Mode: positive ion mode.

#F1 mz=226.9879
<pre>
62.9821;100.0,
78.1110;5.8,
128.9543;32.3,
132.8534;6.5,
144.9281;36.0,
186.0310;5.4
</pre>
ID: Likely salt cluster ion: C4H7O5Na4+. A better scan would help confirm this. Confidence 0.95. Retention time: 7.6 min. CE 35.

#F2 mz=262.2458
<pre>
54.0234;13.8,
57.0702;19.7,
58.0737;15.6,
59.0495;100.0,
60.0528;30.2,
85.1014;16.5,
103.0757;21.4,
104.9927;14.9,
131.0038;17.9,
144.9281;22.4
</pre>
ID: Likely formula C15H32O3 ([M+H]+, ion C15H33O3+). Class: Organooxygen compounds. What was isolated is the M+1 isotope of that ion. Confidence 0.90. Retention time: 7.6 min. CE 35.

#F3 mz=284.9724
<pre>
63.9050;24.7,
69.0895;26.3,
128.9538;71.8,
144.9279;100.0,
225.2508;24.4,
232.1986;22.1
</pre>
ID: Likely inorganic or metal-containing ion. Confidence 0.65. Retention time: 7.7 min. CE 35.

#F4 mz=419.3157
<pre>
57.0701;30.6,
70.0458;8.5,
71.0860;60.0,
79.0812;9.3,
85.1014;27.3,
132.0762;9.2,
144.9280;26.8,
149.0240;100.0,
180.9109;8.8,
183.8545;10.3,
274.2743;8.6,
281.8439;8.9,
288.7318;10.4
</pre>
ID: Likely formula C26H42O4 ([M+H]+, ion C26H43O4+). Class: Benzene and substituted derivatives. A better scan would help confirm this. Confidence 0.93. Retention time: 7.7 min. CE 35.
Ranked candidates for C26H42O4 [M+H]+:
Diisononyl phthalate, CC(C)CCCCCCOC(=O)c1ccccc1C(=O)OCCCCCCC(C)C: 0.30
Bis(3,5,5-trimethylhexyl) phthalate, CC(CCOC(=O)c1ccccc1C(=O)OCCC(C)CC(C)(C)C)CC(C)(C)C: 0.06
Dinonyl phthalate, CCCCCCCCCOC(=O)c1ccccc1C(=O)OCCCCCCCCC: 0.03
Octyl decyl phthalate, CCCCCCCCCCOC(=O)c1ccccc1C(=O)OCCCCCCCC: 0.03
none of these: 0.58
Annotated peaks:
m/z 149.0240 C8H5O3+
m/z 85.1014 C6H13+
m/z 71.0860 C5H11+
m/z 57.0701 C4H9+

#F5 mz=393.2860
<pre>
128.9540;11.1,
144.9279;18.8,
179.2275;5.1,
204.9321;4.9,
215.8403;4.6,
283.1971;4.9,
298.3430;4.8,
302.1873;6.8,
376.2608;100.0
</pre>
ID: Tentatively CC(C)(C)C(=O)Nc1cc(NC(=O)C(C)(C)C)cc(NC(=O)C(C)(C)C)c1 (C21H33N3O3, [M+NH4]+). Class: Benzene and substituted derivatives. A better scan would help confirm this. Confidence 0.56. Retention time: 7.7 min. CE 35.
Ranked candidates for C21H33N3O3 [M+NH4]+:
CC(C)(C)C(=O)Nc1cc(NC(=O)C(C)(C)C)cc(NC(=O)C(C)(C)C)c1: 0.56
none of these: 0.44
Annotated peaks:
m/z 376.2608 C21H34N3O3+ loss of NH3

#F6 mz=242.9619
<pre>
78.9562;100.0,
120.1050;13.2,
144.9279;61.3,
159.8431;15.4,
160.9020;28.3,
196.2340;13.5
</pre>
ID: Likely inorganic or metal-containing ion. Confidence 0.80. The spectrum may be mixed. Retention time: 7.7 min. CE 35.

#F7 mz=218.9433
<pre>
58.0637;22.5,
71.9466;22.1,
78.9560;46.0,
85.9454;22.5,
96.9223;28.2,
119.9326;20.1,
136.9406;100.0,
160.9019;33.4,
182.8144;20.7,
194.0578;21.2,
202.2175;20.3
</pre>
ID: Likely inorganic or metal-containing ion. Confidence 0.80. Retention time: 7.7 min. CE 35.

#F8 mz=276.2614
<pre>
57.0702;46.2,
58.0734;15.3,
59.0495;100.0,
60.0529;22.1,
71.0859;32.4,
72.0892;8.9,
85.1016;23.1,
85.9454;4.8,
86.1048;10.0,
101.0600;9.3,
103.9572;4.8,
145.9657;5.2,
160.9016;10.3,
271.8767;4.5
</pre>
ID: Likely formula C16H34O3 ([M+H]+, ion C16H35O3+). What was isolated is the M+1 isotope of that ion. Confidence 0.92. Retention time: 7.7 min. CE 35.

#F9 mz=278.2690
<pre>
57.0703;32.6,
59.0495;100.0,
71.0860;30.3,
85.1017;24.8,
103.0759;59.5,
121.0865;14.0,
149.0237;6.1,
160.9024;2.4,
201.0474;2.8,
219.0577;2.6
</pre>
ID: Tentatively 1-[2-(2-methoxyethoxy)ethoxy]decane, CCCCCCCCCCOCCOCCOC or a related isomer (C15H32O3, [M+NH4]+). Class: Organooxygen compounds. Confidence 0.52. Retention time: 7.7 min. CE 35.
Ranked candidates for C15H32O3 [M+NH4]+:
1-[2-(2-methoxyethoxy)ethoxy]decane, CCCCCCCCCCOCCOCCOC: 0.52
2-(1-decoxypropan-2-yloxy)ethanol, CCCCCCCCCCOCC(C)OCCO: 0.04
none of these: 0.44
Annotated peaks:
m/z 121.0865 C5H13O3+
m/z 103.0759 C5H11O2+
m/z 85.1017 C6H13+
m/z 71.0860 C5H11+
m/z 59.0495 C3H7O+
m/z 57.0703 C4H9+

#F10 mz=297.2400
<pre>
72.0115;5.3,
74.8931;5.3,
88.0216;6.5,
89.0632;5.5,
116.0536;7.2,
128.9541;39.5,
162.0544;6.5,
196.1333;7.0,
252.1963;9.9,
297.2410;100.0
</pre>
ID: Ion formula C16H34NaO3+; adduct and structure open. This ion alone may not settle the call. Retention time: 7.7 min. CE 35.

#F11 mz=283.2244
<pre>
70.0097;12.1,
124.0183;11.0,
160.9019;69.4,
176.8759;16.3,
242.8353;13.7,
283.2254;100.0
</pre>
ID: Ion formula probably C15H32NaO3+. This ion alone may not settle the call. Much of the strong signal is not assigned to this ion. Retention time: 7.7 min. CE 35.

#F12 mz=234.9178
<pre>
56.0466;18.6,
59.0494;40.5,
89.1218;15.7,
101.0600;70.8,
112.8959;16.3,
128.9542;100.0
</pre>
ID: Likely inorganic or metal-containing ion. Confidence 0.80. The spectrum may be mixed. Retention time: 7.7 min. CE 35.

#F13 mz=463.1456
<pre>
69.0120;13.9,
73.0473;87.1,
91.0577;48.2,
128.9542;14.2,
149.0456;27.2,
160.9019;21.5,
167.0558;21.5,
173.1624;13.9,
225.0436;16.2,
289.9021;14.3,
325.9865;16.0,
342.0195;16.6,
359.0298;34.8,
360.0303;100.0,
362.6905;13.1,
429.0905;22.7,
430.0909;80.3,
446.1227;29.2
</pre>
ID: Likely siloxane background ion. Confidence 0.95. Retention time: 7.7 min. CE 35.

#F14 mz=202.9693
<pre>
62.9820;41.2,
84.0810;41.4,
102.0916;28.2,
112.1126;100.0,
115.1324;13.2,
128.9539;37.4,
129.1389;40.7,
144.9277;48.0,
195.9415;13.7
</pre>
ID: Likely salt cluster ion: C4H6O4Na2K+. A better scan would help confirm this. Confidence 0.93. The spectrum may be mixed. Retention time: 7.7 min. CE 35.

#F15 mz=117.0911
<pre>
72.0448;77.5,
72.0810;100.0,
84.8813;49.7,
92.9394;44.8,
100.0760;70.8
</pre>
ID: Likely formula C6H12O2 ([M+H]+, ion C6H13O2+). Much of the strong signal is not assigned to this ion. Retention time: 7.7 min. CE 35.

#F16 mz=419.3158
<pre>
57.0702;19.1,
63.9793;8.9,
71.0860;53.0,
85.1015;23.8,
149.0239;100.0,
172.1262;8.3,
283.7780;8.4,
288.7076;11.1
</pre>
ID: Formula candidates: C26H43O4+, score 0.83. The first would be C26H42O4 as [M+H]+. Assuming C26H43O4+: assigned ions: 149.0239 C8H5O3+, 85.1015 C6H13+, 71.0860 C5H11+, 57.0702 C4H9+. Retention time: 7.7 min. CE 35.

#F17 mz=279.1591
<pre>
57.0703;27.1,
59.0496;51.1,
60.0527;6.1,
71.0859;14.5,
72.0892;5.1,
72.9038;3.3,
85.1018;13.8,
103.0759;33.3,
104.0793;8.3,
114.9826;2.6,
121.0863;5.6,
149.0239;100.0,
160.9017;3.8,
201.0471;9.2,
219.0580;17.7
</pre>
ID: Likely formula C16H22O4 ([M+H]+, ion C16H23O4+). Confidence 0.79. The spectrum may be mixed. Retention time: 7.7 min. CE 35.
Ranked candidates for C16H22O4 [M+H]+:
Octyl hydrogen phthalate, CCCCCCCCOC(=O)c1ccccc1C(=O)O: 0.17
Diisobutyl phthalate, CC(C)COC(=O)c1ccccc1C(=O)OCC(C)C: 0.08
Dibutyl phthalate, CCCCOC(=O)c1ccccc1C(=O)OCCCC: 0.07
none of these: 0.68
Annotated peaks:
m/z 149.0239 C8H5O3+
m/z 121.0863 C5H13O3+
m/z 103.0759 C5H11O2+
m/z 85.1018 C6H13+
m/z 71.0859 C5H11+
m/z 59.0496 C3H7O+
m/z 57.0703 C4H9+

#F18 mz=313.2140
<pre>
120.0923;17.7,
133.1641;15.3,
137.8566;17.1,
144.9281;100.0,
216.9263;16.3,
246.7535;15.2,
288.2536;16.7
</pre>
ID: Ion formula C16H34KO3+; adduct and structure open. This ion alone may not settle the call. Much of the strong signal is not assigned to this ion. Retention time: 7.8 min. CE 35.

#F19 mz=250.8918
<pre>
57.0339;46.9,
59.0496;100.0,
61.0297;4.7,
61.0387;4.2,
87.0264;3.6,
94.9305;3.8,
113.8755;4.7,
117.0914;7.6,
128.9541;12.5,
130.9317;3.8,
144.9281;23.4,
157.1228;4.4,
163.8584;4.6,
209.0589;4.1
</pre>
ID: No confident match or formula. The spectrum may be mixed. Retention time: 7.8 min. CE 35.

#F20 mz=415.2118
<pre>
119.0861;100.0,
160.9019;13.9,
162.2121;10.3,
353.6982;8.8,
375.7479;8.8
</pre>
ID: Ion formula probably C24H31O6+. Confidence 0.74. Retention time: 7.8 min. CE 35.
Ranked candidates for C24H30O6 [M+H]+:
Dimethyldibenzylidene sorbitol, Cc1ccc(C2OC3COC(c4ccc(C)c(C)c4)OC3C(C(O)CO)O2)cc1C: 0.30
CCc1ccc(C2OC3COC(c4ccc(CC)cc4)OC3C(C(O)CO)O2)cc1: 0.05
none of these: 0.65
Annotated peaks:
m/z 119.0861 C9H11+

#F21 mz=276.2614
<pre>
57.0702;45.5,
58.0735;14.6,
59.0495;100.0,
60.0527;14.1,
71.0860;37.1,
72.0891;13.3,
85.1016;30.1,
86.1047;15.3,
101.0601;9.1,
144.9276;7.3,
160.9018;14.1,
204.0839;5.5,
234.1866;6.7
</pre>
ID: Likely formula C16H34O3 ([M+H]+, ion C16H35O3+). What was isolated is the M+1 isotope of that ion. Confidence 0.92. Retention time: 7.8 min. CE 35.

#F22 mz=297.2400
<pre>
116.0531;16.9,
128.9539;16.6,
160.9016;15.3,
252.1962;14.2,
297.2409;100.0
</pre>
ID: Ion formula C16H34NaO3+; adduct and structure open. This ion alone may not settle the call. Retention time: 7.8 min. CE 35.

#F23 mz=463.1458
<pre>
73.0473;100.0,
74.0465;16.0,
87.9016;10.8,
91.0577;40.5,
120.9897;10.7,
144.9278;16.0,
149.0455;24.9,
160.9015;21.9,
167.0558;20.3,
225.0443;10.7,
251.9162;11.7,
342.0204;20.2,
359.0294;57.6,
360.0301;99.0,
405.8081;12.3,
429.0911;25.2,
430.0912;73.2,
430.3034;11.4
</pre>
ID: Likely siloxane background ion. Confidence 0.95. Retention time: 7.8 min. CE 35.

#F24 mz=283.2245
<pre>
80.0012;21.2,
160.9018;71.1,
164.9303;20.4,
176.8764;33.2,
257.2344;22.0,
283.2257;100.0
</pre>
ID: Ion formula C15H32NaO3+; adduct and structure open. This ion alone may not settle the call. Much of the strong signal is not assigned to this ion. Retention time: 7.8 min. CE 35.

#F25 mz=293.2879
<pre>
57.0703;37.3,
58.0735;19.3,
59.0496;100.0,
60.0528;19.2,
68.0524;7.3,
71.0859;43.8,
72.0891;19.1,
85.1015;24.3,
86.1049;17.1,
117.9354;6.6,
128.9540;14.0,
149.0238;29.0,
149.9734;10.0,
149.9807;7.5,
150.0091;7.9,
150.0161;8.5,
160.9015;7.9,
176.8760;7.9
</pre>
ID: Likely formula C16H34O3 ([M+NH4]+, ion C16H38NO3+). What was isolated is the M+1 isotope of that ion. Confidence 0.89. Retention time: 7.8 min. CE 35.

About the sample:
Species: Vibrio cholerae
Instrument: Thermo Fusion Orbitrap
Sample: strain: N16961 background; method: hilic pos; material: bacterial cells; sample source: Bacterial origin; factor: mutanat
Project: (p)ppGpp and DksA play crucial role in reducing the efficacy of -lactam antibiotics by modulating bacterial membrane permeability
